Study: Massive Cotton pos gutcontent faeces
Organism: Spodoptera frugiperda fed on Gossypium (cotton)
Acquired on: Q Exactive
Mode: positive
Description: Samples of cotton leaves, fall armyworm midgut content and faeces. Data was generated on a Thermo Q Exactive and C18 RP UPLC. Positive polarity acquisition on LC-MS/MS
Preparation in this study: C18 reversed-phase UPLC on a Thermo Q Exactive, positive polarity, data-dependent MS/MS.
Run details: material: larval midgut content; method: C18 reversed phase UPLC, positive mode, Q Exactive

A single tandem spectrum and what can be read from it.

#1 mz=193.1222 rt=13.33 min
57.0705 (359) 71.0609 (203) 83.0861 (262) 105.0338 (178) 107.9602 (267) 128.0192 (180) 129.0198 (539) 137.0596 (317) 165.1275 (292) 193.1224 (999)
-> Composition C12H17O2+; not identified further.
Annotated peaks: m/z 57.0705 C4H9+; m/z 83.0861 C6H11+; m/z 105.0338 C7H5O+ (C5H12O lost); m/z 137.0596 C8H9O2+ (C4H8 lost); m/z 165.1275 C11H17O+ (CO lost); m/z 193.1224 C12H17O2+ (precursor)
